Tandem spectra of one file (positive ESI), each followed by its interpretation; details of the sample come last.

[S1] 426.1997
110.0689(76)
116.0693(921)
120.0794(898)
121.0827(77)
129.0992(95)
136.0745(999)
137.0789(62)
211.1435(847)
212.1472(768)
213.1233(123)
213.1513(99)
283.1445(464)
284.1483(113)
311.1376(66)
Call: Fragments: 136.0745 C8H10NO+, 116.0693 C5H10NO2+. Likely Phe-Tyr-Pro, NC(Cc1ccccc1)C(=O)NC(Cc1ccc(O)cc1)C(=O)N1CCCC1C(=O)O or a close isomer (C23H27N3O5, [M+H]+). Estimated probability 0.71. tR 4.2 min.
Chance of each structure for C23H27N3O5 [M+H]+: Phe-Tyr-Pro, NC(Cc1ccccc1)C(=O)NC(Cc1ccc(O)cc1)C(=O)N1CCCC1C(=O)O: 71% | Tyr-Phe-Pro, NC(Cc1ccc(O)cc1)C(=O)NC(Cc1ccccc1)C(=O)N1CCCC1C(=O)O: 3% | other: 26%

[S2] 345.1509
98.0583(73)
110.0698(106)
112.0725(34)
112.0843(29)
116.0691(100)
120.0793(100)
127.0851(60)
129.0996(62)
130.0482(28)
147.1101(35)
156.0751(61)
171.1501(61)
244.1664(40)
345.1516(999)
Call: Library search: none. Formula: undetermined. By mass alone: 147.1101 C6H15N2O2+, 116.0691 C5H10NO2+. tR 4.3 min.

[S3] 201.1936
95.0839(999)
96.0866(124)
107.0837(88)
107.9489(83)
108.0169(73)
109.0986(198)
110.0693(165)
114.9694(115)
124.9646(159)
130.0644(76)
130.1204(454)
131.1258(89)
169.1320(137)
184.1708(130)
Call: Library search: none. Ranked ion formulas (unconfirmed): C11H25N2O+, score 0.47. tR 4.5 min.

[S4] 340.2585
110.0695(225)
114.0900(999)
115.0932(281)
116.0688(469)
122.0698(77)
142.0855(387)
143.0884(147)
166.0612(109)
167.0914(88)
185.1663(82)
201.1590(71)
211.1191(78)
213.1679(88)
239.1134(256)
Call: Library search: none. Ranked ion formulas (unconfirmed): C18H34N3O3+, score 0.19. By mass alone: 116.0688 C5H10NO2+. tR 4.8 min.

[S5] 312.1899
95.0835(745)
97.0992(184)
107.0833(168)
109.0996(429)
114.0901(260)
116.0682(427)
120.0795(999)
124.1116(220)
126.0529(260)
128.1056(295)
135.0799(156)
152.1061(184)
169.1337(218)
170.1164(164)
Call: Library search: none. Ranked ion formulas (unconfirmed): C15H26N3O4+, score 0.49. By mass alone: 169.1337 C9H17N2O+, 124.1116 C8H14N+, 116.0682 C5H10NO2+, 97.0992 C7H13+. tR 5.0 min.

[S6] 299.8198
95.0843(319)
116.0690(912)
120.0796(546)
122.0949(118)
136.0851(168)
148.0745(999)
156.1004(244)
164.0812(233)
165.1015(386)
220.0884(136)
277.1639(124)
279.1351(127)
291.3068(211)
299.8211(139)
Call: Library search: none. Formula: undetermined. tR 5.3 min.

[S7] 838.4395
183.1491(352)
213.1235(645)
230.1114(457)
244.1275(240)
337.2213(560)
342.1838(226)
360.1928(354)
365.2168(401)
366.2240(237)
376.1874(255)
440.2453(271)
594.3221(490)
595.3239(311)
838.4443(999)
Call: Likely formula C41H59N9O10 ([M+H]+, ion C41H60N9O10+). A better scan would help confirm this. Estimated probability 0.78. tR 5.3 min.
Chance of each structure for C41H59N9O10 [M+H]+: CCC(C)C(NC(=O)C1CCCN1C(=O)CNC(=O)C1CCCN1C(=O)C(Cc1ccccc1)NC(=O)C1CCCN1)C(=O)N1CCCC1C(=O)NC(CC(N)=O)C(=O)O: 37% | CC(C)CC(NC(=O)C1CCCN1C(=O)CNC(=O)C1CCCN1C(=O)C(Cc1ccccc1)NC(=O)C1CCCN1)C(=O)N1CCCC1C(=O)NC(CC(N)=O)C(=O)O (in silico): 3% | other: 60%

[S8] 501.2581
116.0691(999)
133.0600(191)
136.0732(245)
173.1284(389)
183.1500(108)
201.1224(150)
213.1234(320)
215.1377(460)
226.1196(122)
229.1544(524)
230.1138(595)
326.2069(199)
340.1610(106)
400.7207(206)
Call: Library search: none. Formula: undetermined. By mass alone: 116.0691 C5H10NO2+. tR 5.5 min.

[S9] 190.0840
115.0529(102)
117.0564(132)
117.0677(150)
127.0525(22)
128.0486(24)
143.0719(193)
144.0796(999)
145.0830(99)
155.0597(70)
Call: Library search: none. Ranked ion formulas (unconfirmed): C11H12NO2+, score 0.75. The first would be C11H11NO2 as [M+H]+. Under C11H12NO2+: fragments: 144.0796 C10H10N+, 117.0677 C9H9+. Mass differences fit C2H5NO2 to 115.0529. tR 5.8 min.

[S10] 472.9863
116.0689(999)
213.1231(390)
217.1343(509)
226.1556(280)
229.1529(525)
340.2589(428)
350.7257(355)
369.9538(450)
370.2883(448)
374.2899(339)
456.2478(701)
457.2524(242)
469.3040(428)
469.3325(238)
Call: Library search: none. Formula: undetermined. By mass alone: 116.0689 C5H10NO2+. tR 6.1 min.

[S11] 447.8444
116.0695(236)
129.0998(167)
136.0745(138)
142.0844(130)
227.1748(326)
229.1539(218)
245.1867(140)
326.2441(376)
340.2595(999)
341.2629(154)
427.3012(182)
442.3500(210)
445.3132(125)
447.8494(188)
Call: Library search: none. Formula: undetermined. By mass alone: 116.0695 C5H10NO2+. tR 6.1 min.

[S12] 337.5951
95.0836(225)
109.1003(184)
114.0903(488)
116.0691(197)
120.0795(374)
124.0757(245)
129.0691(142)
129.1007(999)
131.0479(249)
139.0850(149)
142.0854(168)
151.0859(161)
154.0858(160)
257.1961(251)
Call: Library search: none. Formula: undetermined. By mass alone: 129.0691 C10H9+, 116.0691 C5H10NO2+. tR 6.2 min.

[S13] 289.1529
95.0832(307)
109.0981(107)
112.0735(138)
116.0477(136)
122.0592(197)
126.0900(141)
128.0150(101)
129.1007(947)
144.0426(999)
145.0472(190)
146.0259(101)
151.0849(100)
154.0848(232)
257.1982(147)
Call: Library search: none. Formula: undetermined. tR 6.4 min.

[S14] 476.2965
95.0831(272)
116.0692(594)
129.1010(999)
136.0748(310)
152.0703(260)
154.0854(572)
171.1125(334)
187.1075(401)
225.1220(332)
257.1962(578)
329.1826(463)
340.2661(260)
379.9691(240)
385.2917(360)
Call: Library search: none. Formula: undetermined. By mass alone: 116.0692 C5H10NO2+. tR 6.6 min.

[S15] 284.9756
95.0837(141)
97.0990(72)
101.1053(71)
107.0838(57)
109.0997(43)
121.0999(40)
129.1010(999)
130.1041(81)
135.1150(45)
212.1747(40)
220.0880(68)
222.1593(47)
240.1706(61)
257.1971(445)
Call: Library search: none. Formula: undetermined. tR 6.7 min.

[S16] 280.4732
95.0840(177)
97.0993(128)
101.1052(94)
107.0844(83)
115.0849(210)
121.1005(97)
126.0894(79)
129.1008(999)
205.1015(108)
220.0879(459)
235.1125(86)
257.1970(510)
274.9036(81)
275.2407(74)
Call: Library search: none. Formula: undetermined. tR 6.7 min.

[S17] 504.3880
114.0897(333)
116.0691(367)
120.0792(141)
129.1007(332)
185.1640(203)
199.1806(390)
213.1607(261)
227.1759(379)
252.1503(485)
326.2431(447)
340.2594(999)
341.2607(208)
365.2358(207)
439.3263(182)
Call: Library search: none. Formula: undetermined. By mass alone: 116.0691 C5H10NO2+. tR 6.8 min.

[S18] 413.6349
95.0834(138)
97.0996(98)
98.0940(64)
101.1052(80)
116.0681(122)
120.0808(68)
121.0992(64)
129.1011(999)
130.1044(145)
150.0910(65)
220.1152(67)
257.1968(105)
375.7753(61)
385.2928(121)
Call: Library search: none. Formula: undetermined. By mass alone: 116.0681 C5H10NO2+, 101.1052 C5H13N2+, 98.0940 C6H12N+, 97.0996 C7H13+. tR 6.8 min.

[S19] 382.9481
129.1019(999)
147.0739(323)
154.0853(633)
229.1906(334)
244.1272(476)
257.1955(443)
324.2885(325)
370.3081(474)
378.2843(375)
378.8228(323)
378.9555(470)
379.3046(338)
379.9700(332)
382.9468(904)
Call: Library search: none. Formula: undetermined. tR 7.1 min.

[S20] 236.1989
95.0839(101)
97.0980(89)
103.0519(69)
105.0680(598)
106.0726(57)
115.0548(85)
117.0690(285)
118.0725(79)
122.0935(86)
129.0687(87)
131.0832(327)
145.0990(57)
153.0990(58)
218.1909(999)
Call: Assigned ions: 129.0687 C10H9+, 122.0935 C8H12N+, 117.0690 C9H9+, 115.0548 C9H7+, 105.0680 C8H9+, 95.0839 C7H11+. The ion is C15H26NO+. tR 7.1 min.

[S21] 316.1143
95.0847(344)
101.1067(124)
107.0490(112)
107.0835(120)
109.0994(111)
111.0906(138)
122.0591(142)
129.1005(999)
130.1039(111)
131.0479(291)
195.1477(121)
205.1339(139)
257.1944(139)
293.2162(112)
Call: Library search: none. Formula: undetermined. By mass alone: 101.1067 C5H13N2+. tR 7.2 min.

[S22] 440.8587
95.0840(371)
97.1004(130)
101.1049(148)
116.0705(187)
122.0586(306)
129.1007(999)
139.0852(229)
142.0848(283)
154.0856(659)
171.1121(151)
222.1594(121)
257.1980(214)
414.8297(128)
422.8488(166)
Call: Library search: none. Formula: undetermined. Mass differences fit H2O to 422.8488. By mass alone: 116.0705 C5H10NO2+, 101.1049 C5H13N2+, 97.1004 C7H13+. tR 7.4 min.

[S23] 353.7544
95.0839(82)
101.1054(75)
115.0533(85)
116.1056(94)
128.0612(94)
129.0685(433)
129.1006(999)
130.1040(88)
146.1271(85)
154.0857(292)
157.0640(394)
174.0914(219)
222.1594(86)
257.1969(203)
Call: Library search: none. Formula: undetermined. By mass alone: 146.1271 C6H16N3O+, 101.1054 C5H13N2+. tR 7.4 min.

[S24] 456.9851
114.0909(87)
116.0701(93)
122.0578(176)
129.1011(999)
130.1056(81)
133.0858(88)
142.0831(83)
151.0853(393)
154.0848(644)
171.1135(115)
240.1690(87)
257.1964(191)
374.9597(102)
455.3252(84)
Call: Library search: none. Formula: undetermined. By mass alone: 116.0701 C5H10NO2+. tR 7.4 min.

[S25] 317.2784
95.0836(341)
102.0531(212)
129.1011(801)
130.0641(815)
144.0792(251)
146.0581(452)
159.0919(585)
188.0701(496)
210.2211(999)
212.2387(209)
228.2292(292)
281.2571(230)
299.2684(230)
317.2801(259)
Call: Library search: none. Ranked ion formulas (unconfirmed): C17H37N2O3+, score 0.80. The first would be C17H36N2O3 as [M+H]+. Mass differences fit H2O to 299.2684, 2 H2O to 281.2571. By mass alone: 102.0531 C4H8NO2+. tR 7.5 min.

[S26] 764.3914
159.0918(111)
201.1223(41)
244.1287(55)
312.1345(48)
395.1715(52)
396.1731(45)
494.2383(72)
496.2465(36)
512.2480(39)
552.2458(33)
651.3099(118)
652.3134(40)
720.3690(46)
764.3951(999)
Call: Ion formula probably C37H55N7NaO9+. Another ion of the same compound would help confirm this. Estimated probability 0.71. tR 7.6 min.

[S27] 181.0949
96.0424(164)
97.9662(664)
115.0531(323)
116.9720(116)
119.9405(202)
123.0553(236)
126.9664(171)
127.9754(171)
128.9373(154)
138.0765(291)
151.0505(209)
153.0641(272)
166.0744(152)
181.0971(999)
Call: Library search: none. Formula: undetermined. Mass differences fit C2H4 to 153.0641. tR 7.6 min.

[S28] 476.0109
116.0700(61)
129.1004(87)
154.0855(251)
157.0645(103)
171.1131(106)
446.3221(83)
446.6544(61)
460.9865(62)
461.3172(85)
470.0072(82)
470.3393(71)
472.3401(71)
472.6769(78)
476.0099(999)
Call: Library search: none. Formula: undetermined. By mass alone: 116.0700 C5H10NO2+. tR 7.6 min.

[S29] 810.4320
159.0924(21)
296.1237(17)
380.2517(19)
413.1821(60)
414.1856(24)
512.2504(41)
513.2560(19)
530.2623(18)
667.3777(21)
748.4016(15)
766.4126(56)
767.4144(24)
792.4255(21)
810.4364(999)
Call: Ion formula probably C39H61N7NaO10+. Another ion of the same compound would help confirm this. Estimated probability 0.70. tR 7.8 min.

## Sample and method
Species: Xenorhabdus
Mass spectrometer: impact
Preparation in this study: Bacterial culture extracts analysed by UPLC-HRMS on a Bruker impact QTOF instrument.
Project: Xenorhabdus Photorhabdus GoetheUni
Repository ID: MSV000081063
